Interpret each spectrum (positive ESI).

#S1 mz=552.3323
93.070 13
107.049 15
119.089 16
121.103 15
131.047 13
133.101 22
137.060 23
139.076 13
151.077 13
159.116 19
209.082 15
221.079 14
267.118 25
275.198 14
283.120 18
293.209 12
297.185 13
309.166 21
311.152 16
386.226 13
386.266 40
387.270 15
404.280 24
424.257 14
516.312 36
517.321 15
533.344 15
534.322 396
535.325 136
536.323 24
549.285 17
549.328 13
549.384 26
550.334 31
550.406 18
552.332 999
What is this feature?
Ion formula probably C33H46NO6+. Observed at 308 s.
Peaks:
133.101 = C10H13+
137.060 = C8H9O2+
267.118 = C21H15+
283.120 = C14H19O6+
311.152 = C16H23O6+
404.280 = C24H38NO4+
516.312 = C33H42NO4+
534.322 = C33H44NO5+
552.332 = C33H46NO6+ precursor

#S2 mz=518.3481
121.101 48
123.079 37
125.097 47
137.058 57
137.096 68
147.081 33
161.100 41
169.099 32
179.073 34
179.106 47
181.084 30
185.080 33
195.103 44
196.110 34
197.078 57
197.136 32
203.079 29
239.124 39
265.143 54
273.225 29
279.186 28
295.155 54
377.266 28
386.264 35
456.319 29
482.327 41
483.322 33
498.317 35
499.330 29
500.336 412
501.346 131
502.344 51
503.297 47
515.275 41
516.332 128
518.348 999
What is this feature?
Ion formula probably C30H48NO6+. A better scan would help confirm this. Observed at 308 s.

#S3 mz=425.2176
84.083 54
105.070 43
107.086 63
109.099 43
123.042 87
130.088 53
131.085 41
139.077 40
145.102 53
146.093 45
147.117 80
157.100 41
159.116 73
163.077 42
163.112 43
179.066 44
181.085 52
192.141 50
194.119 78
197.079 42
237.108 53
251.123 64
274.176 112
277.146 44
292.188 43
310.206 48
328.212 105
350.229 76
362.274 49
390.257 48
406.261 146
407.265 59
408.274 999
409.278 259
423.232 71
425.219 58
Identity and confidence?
By mass alone: 147.117 C11H15+, 145.102 C11H13+, 107.086 C8H11+. Observed at 309 s.

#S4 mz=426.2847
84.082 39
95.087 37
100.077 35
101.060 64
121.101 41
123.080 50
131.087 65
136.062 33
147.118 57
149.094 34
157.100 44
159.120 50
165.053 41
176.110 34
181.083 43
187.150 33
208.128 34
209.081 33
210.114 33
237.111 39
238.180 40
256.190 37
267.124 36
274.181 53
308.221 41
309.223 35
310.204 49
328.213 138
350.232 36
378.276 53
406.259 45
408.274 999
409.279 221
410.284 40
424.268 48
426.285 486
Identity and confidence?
Likely formula C23H39NO6 ([M+H]+, ion C23H40NO6+). Observed at 310 s.
Structure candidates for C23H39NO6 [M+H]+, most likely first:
Prostaglandin E2 serinol amide, CCCCCC(O)C=CC1C(O)CC(=O)C1CC=CCCCC(=O)NC(CO)CO 22%
other 78%
Peaks:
101.060 = C5H9O2+
121.101 = C9H13+
131.087 = C10H11+
147.118 = C11H15+
310.204 = C17H28NO4+
328.213 = C17H30NO5+
408.274 = C23H38NO5+
426.285 = C23H40NO6+ precursor

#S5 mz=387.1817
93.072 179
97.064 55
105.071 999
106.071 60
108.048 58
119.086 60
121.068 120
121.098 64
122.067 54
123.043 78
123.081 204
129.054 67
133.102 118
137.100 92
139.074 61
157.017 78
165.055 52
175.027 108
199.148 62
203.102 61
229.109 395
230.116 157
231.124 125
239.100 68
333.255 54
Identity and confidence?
Likely formula C22H26O6 ([M+H]+, ion C22H27O6+). Observed at 316 s.
Structure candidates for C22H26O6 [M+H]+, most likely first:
Cc1ccc(C2OC3COC(c4ccc(C)cc4)OC3C(C(O)CO)O2)cc1 43%
Cc1cccc(C2OC3COC(c4cccc(C)c4)OC3C(C(O)CO)O2)c1 6%
CC(=O)OCCC=CC=CC=CCCc1ccc(OC(C)=O)c(OC(C)=O)c1 5%
Cc1ccc(C2OC3COC(c4ccccc4C)OC3C(C(O)CO)O2)cc1 3%
other 43%
Peaks:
105.071 = C8H9+
119.086 = C9H11+
123.081 = C8H11O+
133.102 = C10H13+
165.055 = C9H9O3+
199.148 = C15H19+
229.109 = C11H17O5+
231.124 = C11H19O5+

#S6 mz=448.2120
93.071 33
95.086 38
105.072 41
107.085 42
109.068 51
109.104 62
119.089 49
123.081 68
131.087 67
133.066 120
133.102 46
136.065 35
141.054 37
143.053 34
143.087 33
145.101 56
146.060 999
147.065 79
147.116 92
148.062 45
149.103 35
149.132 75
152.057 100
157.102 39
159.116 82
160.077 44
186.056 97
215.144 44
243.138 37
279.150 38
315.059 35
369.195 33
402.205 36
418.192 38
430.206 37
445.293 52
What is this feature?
Ion formula probably C27H30NO5+. Observed at 316 s.
Peaks:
107.085 = C8H11+
123.081 = C8H11O+
131.087 = C10H11+
133.066 = C9H9O+
133.102 = C10H13+
146.060 = C9H8NO+
152.057 = C4H10NO5+
160.077 = C10H10NO+
186.056 = C11H8NO2+
215.144 = C15H19O+

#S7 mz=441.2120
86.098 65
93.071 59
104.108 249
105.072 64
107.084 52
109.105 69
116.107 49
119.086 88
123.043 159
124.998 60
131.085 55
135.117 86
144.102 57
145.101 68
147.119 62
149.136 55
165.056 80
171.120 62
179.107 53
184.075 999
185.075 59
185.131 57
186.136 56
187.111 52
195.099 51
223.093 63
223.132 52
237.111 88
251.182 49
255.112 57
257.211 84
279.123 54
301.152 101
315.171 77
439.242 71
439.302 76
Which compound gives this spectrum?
By mass alone: 135.117 C10H15+, 119.086 C9H11+, 104.108 C5H14NO+, 93.071 C7H9+. Observed at 317 s.

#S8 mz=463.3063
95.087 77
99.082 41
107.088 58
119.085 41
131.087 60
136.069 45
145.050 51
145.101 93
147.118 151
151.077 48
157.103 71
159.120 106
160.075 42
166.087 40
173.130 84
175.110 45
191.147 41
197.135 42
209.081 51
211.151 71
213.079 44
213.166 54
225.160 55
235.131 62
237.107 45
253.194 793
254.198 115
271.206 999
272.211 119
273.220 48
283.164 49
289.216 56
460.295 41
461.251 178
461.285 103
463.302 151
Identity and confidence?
Ion formula C27H43O6+; adduct and structure open. A better scan would help confirm this. Observed at 324 s.

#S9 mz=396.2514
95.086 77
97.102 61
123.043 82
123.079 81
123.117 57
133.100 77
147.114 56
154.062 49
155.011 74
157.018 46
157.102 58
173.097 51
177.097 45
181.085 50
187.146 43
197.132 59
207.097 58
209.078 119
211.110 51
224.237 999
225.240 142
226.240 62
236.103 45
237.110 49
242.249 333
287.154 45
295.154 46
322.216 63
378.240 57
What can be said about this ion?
Ion formula probably C18H39NO6P+. A better scan would help confirm this. Observed at 338 s.

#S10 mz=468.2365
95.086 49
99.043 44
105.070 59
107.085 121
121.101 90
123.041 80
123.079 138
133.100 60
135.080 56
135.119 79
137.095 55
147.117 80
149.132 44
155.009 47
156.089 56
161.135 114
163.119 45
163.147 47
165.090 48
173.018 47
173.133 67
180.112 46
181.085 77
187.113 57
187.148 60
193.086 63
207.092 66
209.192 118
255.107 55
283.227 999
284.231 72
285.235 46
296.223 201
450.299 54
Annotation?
Likely the lipid LPS 14:1 (C20H38NO9P, [M+H]+). Observed at 340 s.
Peaks:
95.086 = C7H11+
105.070 = C8H9+
121.101 = C9H13+
149.132 = C11H17+
173.133 = C13H17+
187.113 = C13H15O+
193.086 = C11H13O3+
209.192 = C14H25O+
283.227 = C17H31O3+
296.223 = C17H30NO3+

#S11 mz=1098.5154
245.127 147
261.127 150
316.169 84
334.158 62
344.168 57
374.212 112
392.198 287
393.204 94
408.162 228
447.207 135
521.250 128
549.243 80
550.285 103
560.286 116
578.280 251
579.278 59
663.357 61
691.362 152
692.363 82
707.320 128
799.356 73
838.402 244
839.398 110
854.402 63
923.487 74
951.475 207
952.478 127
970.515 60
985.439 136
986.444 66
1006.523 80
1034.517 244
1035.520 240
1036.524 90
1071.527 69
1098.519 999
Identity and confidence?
[M+H]+ of C56H75N9O10S2; a weak lead is CCC(C)C1NC(=O)C(Cc2c[nH]c3ccccc23)NC(=O)C(Cc2ccccc2)NC(=O)C(Cc2ccccc2)NC(=O)C2CCCN2C(=O)C(CC[S+](C)[O-])NC(=O)C(CC(C)C)NC(=O)C(CC[S+](C)[O-])NC1=O or something close to it. Observed at 341 s.
Structure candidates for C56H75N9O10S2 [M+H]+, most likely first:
CCC(C)C1NC(=O)C(Cc2c[nH]c3ccccc23)NC(=O)C(Cc2ccccc2)NC(=O)C(Cc2ccccc2)NC(=O)C2CCCN2C(=O)C(CC[S+](C)[O-])NC(=O)C(CC(C)C)NC(=O)C(CC[S+](C)[O-])NC1=O 41%
Cyclolinopeptide G, CCC(C)C1NC(=O)C(Cc2c[nH]c3ccccc23)NC(=O)C(Cc2ccccc2)NC(=O)C(Cc2ccccc2)NC(=O)C2CCCN2C(=O)C(CC[S+](C)[O-])NC(=O)C(C(C)CC)NC(=O)C(CC[S+](C)[O-])NC1=O 21%
other 38%
Peaks:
245.127 = C10H13N8+
1098.519 = C56H76N9O10S2+ precursor

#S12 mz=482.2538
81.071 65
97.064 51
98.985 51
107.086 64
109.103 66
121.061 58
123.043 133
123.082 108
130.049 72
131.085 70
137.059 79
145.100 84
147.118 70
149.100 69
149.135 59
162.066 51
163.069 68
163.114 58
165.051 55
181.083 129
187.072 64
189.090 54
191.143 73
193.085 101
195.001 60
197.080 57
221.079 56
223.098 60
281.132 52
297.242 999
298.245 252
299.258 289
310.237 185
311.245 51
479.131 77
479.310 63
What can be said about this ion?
By mass alone: 147.118 C11H15+, 123.082 C8H11O+, 107.086 C8H11+, 81.071 C6H9+. Observed at 351 s.

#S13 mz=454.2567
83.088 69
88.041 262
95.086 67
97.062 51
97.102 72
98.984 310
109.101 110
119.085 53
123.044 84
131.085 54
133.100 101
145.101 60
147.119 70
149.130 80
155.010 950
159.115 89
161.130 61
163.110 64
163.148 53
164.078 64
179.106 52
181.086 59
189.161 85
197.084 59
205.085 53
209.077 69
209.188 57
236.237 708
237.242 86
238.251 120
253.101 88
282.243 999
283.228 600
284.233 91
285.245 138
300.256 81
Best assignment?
Tentatively the lipid LPS O-14:1 (C20H40NO8P, [M+H]+). Observed at 354 s.
Peaks:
95.086 = C7H11+
97.102 = C7H13+
98.984 = H4O4P+
131.085 = C10H11+
147.119 = C11H15+
155.010 = C3H8O5P+
163.148 = C12H19+
181.086 = C10H13O3+
282.243 = C17H32NO2+
283.228 = C17H31O3+
285.245 = C17H33O3+
300.256 = C17H34NO3+

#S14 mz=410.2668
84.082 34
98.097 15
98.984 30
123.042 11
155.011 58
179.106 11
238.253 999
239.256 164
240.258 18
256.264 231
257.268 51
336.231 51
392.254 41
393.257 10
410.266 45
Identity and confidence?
Ion formula probably C19H41NO6P+. A better scan would help confirm this. Observed at 357 s.

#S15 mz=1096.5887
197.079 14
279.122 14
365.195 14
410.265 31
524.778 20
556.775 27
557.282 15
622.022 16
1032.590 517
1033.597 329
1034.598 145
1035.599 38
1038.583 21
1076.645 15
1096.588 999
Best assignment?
[M+Na]+ of C56H83N9O10S; a weak lead is CCC(C)C1N=C(O)C(CC(C)C)N=C(O)C(CC[S+](C)[O-])N=C(O)C(C(C)CC)N=C(O)C(C(C)C)N=C(O)C(Cc2ccccc2)N=C(O)C(Cc2ccccc2)N=C(O)C2CCCN2C(=O)C2CCCN2C1=O or something close to it. Class: Carboxylic acids and derivatives. Observed at 358 s.
Structure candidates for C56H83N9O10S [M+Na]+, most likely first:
CCC(C)C1N=C(O)C(CC(C)C)N=C(O)C(CC[S+](C)[O-])N=C(O)C(C(C)CC)N=C(O)C(C(C)C)N=C(O)C(Cc2ccccc2)N=C(O)C(Cc2ccccc2)N=C(O)C2CCCN2C(=O)C2CCCN2C1=O 26%
Cyclolinopeptide C, CCC(C)C1NC(=O)C(CC[S+](C)[O-])NC(=O)C(C(C)CC)NC(=O)C(C(C)C)NC(=O)C(Cc2ccccc2)NC(=O)C(Cc2ccccc2)NC(=O)C2CCCN2C(=O)C2CCCN2C(=O)C(C(C)CC)NC1=O 14%
other 60%
Peaks:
1038.583 = C54H81N9NaO8S+
1096.588 = C56H83N9NaO10S+ precursor

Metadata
Organism: Ceratotherium simum simum
Mass spectrometer: maXis
Preparation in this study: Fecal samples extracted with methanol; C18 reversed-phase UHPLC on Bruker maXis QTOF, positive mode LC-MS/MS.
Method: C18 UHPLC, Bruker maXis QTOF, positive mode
Material: feces
Extract: methanol
Dataset: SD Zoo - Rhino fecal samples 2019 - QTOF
Tags: rhino, transition, fecal metabolome
Repository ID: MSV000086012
